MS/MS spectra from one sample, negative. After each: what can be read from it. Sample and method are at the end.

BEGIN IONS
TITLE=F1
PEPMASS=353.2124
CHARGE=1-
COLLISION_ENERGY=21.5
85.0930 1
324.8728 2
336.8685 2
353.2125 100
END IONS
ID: Tentative composition C23H29O3-. This scan alone may not settle the call. Retention time: 26.7 min.

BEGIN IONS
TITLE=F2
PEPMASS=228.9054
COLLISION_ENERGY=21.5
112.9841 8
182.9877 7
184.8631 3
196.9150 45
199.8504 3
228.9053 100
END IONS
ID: Reads as inorganic or metal-containing ion. Retention time: 26.6 min.

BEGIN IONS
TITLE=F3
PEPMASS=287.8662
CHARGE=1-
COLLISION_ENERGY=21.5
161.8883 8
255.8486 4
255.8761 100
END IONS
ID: Reads as inorganic or metal-containing ion. This scan alone may not settle the call. Retention time: 26.7 min.

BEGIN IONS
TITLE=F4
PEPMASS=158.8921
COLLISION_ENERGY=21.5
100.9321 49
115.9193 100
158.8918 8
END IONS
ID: Reads as inorganic or metal-containing ion. The spectrum may be mixed. Retention time: 26.6 min.

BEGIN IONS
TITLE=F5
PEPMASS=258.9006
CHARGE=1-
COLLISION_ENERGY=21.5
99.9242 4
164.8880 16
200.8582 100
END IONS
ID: Reads as inorganic or metal-containing ion. This scan alone may not settle the call. Retention time: 26.6 min.

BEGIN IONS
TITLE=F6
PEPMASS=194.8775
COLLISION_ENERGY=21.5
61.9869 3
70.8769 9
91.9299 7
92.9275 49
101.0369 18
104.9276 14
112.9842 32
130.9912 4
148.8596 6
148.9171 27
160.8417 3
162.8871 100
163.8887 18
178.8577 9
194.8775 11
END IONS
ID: Reads as inorganic or metal-containing ion. The spectrum may be mixed. Retention time: 26.7 min.

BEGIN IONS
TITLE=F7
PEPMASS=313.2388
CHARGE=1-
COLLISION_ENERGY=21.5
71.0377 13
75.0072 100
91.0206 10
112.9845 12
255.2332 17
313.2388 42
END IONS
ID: Ion C18H33O4-, likely [M-H]- of C18H34O4; structure open. Some main peaks are unassigned, so the spectrum may be mixed. Retention time: 26.6 min.

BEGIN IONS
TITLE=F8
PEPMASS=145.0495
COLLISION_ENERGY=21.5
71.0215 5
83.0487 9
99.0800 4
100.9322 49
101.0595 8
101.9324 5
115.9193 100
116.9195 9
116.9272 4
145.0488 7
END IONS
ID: Reads as inorganic or metal-containing ion. The spectrum may be mixed. Retention time: 26.6 min.

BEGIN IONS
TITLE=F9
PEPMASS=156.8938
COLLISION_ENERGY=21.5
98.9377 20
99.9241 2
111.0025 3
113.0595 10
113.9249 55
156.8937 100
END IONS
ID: Reads as inorganic or metal-containing ion. The spectrum may be mixed. Retention time: 26.6 min.

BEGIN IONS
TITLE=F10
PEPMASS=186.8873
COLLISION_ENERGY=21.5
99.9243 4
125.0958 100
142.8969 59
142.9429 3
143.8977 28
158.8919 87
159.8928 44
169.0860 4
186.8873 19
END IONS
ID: Reads as inorganic or metal-containing ion. The spectrum may be mixed. Retention time: 26.6 min.

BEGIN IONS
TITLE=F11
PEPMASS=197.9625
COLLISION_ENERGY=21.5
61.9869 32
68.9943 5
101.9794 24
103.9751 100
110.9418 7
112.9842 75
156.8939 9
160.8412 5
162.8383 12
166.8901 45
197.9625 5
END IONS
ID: Reads as inorganic or metal-containing ion. Retention time: 26.6 min.

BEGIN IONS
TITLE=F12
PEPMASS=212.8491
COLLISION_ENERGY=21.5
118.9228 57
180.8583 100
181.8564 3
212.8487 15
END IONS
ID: Reads as inorganic or metal-containing ion. The spectrum may be mixed. Retention time: 26.6 min.

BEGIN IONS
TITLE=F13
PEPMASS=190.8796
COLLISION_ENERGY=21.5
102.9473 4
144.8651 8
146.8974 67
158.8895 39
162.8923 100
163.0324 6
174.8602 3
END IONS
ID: Reads as inorganic or metal-containing ion. The spectrum may be mixed. Retention time: 26.6 min.

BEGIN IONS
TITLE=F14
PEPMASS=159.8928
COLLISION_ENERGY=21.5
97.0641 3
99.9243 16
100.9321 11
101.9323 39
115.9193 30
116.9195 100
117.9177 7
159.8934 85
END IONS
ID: Reads as inorganic or metal-containing ion. The spectrum may be mixed. Retention time: 26.6 min.

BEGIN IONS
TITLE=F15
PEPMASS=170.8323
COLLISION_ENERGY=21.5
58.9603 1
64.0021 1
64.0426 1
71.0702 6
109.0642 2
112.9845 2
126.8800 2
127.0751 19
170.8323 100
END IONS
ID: Reads as inorganic or metal-containing ion. This scan alone may not settle the call. Retention time: 26.6 min.

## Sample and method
Species: Solanum lycopersicum
Mass spectrometer: Thermo Q Exactive Plus Orbitrap
Preparation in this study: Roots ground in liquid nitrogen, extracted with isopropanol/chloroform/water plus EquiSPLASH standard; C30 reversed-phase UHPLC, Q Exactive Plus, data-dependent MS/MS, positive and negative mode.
This injection: method: C30 reversed phase, negative mode; treatment: control (no waterlogging); extract: isopropanol/chloroform/methanol lipid extraction; material: roots; strain: Moneymaker
Title: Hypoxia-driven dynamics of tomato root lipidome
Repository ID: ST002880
